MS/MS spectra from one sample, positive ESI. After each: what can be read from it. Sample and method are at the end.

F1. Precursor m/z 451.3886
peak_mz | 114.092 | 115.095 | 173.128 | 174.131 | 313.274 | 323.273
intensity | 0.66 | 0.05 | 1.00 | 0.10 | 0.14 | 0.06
Ion formula probably C27H51N2O3+. Confidence 0.79. Retention 4.8 min.
Assigned peaks: 313.274: C19H37O3+ | 173.128: C8H17N2O2+ | 114.092: C6H12NO+

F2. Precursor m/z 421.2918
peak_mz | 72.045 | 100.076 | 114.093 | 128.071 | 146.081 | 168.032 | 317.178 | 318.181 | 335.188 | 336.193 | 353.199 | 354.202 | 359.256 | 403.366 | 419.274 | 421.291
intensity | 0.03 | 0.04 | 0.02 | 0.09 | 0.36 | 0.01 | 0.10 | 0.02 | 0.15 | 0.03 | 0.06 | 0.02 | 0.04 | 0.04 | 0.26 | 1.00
Fragments with one fitting formula: 146.081 C6H12NO3+, 72.045 C3H6NO+. Retention 4.8 min.

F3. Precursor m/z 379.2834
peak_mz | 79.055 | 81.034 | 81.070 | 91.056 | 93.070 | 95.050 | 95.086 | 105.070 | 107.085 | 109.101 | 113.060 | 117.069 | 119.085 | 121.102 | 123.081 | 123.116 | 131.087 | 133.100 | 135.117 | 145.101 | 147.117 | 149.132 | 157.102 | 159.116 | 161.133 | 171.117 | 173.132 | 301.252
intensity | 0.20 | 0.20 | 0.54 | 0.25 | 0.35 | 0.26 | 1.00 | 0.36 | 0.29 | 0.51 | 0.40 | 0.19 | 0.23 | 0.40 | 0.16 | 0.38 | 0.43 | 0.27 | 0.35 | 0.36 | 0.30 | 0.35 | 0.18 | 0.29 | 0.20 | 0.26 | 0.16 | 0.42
Ion C23H39O4+, likely [M+H]+ of C23H38O4; structure open. Confidence 0.82. Retention 5.0 min.
Assigned peaks: 301.252: C21H33O+ loss of C2H6O3 | 173.132: C13H17+ | 171.117: C13H15+ | 161.133: C12H17+ | 159.116: C12H15+ | 157.102: C12H13+ | 149.132: C11H17+ | 147.117: C11H15+ | 145.101: C11H13+ | 133.100: C10H13+ | 131.087: C10H11+ | 123.116: C9H15+ | 123.081: C8H11O+ | 119.085: C9H11+ | 117.069: C9H9+ | 113.060: C6H9O2+ | 109.101: C8H13+ | 107.085: C8H11+ | 105.070: C8H9+ | 95.086: C7H11+ | 95.050: C6H7O+ | 93.070: C7H9+ | 91.056: C7H7+ | 81.070: C6H9+ | 81.034: C5H5O+ | 79.055: C6H7+
Ranked candidates for C23H38O4 [M+H]+: Persenone A, CCCCCC=CCC=CCCCCCC=CC(=O)CC(O)COC(C)=O (0.18) | none of these (0.82)

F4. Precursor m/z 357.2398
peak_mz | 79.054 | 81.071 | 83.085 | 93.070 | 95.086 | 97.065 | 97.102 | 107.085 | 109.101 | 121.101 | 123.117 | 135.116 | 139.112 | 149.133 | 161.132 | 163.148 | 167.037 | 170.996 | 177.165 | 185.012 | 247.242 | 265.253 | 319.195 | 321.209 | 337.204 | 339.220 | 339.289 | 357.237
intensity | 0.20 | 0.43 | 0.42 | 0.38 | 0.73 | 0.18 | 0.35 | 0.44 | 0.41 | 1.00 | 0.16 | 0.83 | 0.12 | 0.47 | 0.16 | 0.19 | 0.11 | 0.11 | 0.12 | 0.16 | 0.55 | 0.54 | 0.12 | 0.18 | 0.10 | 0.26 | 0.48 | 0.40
Fragments with one fitting formula: 149.133 C11H17+, 123.117 C9H15+, 109.101 C8H13+, 97.102 C7H13+, 95.086 C7H11+, 93.070 C7H9+, 83.085 C6H11+, 81.071 C6H9+. Ranked ion formulas (unconfirmed): C23H33O3+ (score 0.32, explains 84%). Retention 5.1 min.

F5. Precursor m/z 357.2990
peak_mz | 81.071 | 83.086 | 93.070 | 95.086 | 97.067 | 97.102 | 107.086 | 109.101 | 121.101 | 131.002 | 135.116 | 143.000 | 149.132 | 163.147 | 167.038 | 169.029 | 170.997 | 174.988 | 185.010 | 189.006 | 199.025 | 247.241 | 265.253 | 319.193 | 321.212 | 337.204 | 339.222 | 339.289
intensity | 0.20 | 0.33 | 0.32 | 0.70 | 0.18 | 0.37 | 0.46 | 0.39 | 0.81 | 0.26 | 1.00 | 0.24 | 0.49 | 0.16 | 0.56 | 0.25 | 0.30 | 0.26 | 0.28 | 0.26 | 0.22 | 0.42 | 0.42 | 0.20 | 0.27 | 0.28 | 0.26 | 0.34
Probably MG 18:1, C21H40O4, as [M+H]+. Confidence 0.76. Retention 5.1 min.
Assigned peaks: 339.289: C21H39O3+ loss of H2O | 265.253: C18H33O+ loss of C3H8O3 | 247.241: C18H31+ | 149.132: C11H17+ | 109.101: C8H13+ | 107.086: C8H11+ | 97.102: C7H13+ | 95.086: C7H11+ | 93.070: C7H9+ | 83.086: C6H11+ | 81.071: C6H9+

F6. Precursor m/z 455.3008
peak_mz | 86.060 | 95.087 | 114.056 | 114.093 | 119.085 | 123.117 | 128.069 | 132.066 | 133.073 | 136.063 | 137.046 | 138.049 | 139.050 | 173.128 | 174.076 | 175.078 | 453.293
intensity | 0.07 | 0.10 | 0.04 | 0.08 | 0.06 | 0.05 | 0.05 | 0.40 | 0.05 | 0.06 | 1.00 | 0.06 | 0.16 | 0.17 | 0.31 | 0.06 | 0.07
Fragments with one fitting formula: 132.066 C5H10NO3+, 114.093 C6H12NO+, 86.060 C4H8NO+. Retention 5.2 min.

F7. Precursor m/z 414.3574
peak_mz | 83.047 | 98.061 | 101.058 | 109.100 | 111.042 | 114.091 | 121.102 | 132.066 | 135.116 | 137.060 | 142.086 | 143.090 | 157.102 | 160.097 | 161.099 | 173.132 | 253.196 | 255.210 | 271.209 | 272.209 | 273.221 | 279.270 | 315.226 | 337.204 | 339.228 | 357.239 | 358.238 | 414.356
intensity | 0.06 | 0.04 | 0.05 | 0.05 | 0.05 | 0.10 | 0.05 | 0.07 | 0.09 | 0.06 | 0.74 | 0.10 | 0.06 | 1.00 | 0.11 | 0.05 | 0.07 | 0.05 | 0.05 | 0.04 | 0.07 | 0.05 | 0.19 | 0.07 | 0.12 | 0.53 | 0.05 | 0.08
Ion formula probably C24H48NO4+. Confidence 0.56. Retention 5.2 min.
Assigned peaks: 414.356: C24H48NO4+ (precursor) | 279.270: C19H35O+ | 173.132: C13H17+ | 160.097: C7H14NO3+ | 157.102: C12H13+ | 142.086: C7H12NO2+ | 137.060: C8H9O2+ | 132.066: C5H10NO3+ | 114.091: C6H12NO+ | 109.100: C8H13+ | 98.061: C5H8NO+

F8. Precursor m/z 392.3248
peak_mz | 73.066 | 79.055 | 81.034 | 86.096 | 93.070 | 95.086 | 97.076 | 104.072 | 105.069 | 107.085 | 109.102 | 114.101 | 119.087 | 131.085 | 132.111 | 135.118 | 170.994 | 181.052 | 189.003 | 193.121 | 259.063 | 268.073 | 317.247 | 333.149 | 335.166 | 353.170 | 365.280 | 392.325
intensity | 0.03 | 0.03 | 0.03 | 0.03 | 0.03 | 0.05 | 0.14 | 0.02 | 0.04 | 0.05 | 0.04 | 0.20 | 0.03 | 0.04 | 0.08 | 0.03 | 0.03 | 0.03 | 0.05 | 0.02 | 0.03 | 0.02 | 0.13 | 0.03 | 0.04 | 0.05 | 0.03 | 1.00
Fragments with one fitting formula: 119.087 C9H11+, 109.102 C8H13+, 104.072 C4H10NO2+, 97.076 C5H9N2+, 95.086 C7H11+, 93.070 C7H9+, 86.096 C5H12N+, 79.055 C6H7+. Retention 5.3 min.

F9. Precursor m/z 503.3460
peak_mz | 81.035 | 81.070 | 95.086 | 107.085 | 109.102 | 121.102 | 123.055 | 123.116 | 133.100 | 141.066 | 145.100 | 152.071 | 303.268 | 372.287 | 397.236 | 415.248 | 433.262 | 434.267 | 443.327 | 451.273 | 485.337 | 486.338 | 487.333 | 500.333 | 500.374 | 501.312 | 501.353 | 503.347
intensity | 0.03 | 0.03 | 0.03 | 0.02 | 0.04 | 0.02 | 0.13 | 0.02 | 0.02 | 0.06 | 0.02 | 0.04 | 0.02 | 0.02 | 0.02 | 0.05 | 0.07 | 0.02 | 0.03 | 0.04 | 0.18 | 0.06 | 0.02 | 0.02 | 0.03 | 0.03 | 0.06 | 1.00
Neutral losses: H2O to 485.337, C2H4O2 to 443.327. Ranked ion formulas (unconfirmed): C29H47N2O5+ (score 0.81, explains 63%). Under C29H47N2O5+: peaks explained: 485.337 C29H45N2O4+, 443.327 C27H43N2O3+, 415.248 C25H35O5+, 303.268 C21H35O+, 152.071 C8H10NO2+, 141.066 C6H9N2O2+, 133.100 C10H13+, 123.116 C9H15+, 123.055 C6H7N2O+, 109.102 C8H13+, 107.085 C8H11+, 95.086 C7H11+, 81.070 C6H9+, 81.035 C5H5O+. Retention 5.4 min.

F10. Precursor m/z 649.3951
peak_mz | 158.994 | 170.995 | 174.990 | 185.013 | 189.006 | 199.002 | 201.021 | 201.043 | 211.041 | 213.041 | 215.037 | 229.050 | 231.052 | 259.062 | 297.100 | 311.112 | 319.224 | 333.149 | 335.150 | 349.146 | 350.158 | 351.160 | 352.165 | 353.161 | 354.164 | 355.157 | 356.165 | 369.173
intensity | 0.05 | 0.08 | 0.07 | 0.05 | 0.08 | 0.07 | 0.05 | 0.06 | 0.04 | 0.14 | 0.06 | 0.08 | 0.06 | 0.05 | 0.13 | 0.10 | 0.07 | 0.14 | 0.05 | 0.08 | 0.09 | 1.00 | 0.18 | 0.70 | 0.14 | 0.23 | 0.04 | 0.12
Ion formula probably C36H57O10+. Confidence 0.52. Retention 5.4 min.
Assigned peaks: 355.157: C21H23O5+ | 353.161: C18H25O7+ | 351.160: C22H23O4+ | 349.146: C22H21O4+ | 335.150: C18H23O6+ | 333.149: C22H21O3+ | 311.112: C15H19O7+ | 297.100: C14H17O7+ | 259.062: C14H11O5+ | 231.052: C9H11O7+ | 229.050: C13H9O4+ | 213.041: C9H9O6+ | 158.994: C5H3O6+

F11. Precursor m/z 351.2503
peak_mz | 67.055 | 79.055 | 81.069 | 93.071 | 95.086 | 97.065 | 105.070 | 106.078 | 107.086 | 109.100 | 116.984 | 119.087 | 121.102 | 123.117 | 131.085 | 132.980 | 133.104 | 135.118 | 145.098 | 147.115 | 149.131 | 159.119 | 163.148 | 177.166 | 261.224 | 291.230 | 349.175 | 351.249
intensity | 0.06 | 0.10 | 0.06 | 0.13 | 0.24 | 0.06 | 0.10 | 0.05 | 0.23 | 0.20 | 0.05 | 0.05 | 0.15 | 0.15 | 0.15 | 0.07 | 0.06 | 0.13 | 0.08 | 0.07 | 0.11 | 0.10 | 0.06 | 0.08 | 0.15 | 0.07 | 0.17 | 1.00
Ion formula probably C19H36NaO4+. This ion alone may not settle the call. Confidence 0.87. Retention 5.5 min.
Assigned peaks: 351.249: C19H36NaO4+ (precursor) | 291.230: C17H32NaO2+ loss of C2H4O2 | 261.224: C18H29O+ loss of CH7NaO3 | 163.148: C12H19+ | 131.085: C10H11+ | 123.117: C9H15+ | 119.087: C9H11+ | 107.086: C8H11+ | 105.070: C8H9+ | 97.065: C6H9O+ | 95.086: C7H11+ | 93.071: C7H9+ | 79.055: C6H7+ | 67.055: C5H7+

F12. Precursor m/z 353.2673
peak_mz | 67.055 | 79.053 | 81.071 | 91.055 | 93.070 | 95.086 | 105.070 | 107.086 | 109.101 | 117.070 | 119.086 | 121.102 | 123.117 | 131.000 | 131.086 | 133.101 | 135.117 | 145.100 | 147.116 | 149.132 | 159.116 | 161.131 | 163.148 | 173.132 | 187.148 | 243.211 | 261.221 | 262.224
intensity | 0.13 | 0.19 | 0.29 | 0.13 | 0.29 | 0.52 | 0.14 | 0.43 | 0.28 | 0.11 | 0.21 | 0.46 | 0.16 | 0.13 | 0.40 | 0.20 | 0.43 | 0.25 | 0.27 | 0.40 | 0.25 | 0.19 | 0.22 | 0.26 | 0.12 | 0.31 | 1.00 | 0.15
Tentatively the lipid MG 18:3 (C21H36O4, [M+H]+). Confidence 0.57. Retention 5.6 min.
Assigned peaks: 261.221: C18H29O+ loss of C3H8O3 | 243.211: C18H27+ | 187.148: C14H19+ | 173.132: C13H17+ | 163.148: C12H19+ | 149.132: C11H17+ | 147.116: C11H15+ | 133.101: C10H13+ | 131.086: C10H11+ | 123.117: C9H15+ | 119.086: C9H11+ | 117.070: C9H9+ | 109.101: C8H13+ | 107.086: C8H11+ | 105.070: C8H9+ | 95.086: C7H11+ | 93.070: C7H9+ | 91.055: C7H7+ | 81.071: C6H9+ | 79.053: C6H7+ | 67.055: C5H7+

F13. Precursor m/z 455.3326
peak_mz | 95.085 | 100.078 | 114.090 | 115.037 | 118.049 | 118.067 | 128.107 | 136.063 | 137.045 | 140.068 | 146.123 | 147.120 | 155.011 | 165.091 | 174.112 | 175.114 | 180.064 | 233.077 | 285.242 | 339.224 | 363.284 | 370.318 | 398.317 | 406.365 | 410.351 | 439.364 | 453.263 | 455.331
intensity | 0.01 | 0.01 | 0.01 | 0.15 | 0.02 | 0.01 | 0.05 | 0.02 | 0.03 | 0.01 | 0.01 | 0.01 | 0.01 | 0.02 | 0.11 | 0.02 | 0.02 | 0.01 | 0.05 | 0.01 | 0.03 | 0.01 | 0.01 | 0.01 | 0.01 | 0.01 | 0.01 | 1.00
Fragments with one fitting formula: 118.067 C8H8N+, 118.049 C4H8NO3+. Retention 5.7 min.

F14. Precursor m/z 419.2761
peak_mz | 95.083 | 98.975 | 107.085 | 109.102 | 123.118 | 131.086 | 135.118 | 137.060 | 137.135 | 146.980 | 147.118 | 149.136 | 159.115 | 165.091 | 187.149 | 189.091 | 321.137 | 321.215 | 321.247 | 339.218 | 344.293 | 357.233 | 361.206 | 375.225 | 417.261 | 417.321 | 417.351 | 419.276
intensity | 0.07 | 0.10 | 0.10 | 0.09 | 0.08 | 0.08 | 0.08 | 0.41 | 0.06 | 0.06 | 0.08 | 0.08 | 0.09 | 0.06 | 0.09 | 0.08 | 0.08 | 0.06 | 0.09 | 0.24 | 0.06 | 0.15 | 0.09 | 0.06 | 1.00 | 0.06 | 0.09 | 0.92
Fragments with one fitting formula: 147.118 C11H15+, 131.086 C10H11+, 123.118 C9H15+, 109.102 C8H13+. Retention 5.7 min.

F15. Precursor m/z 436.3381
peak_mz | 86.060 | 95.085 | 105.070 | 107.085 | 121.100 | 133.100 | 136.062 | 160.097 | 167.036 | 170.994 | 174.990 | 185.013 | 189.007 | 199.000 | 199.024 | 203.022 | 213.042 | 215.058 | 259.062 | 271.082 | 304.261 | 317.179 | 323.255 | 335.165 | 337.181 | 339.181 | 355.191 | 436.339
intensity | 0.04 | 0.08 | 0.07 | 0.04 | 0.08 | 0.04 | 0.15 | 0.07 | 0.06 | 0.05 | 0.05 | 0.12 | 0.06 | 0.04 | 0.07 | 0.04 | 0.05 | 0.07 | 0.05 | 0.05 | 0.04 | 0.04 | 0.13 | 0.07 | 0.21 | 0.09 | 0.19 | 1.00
Fragments with one fitting formula: 86.060 C4H8NO+. Retention 5.7 min.
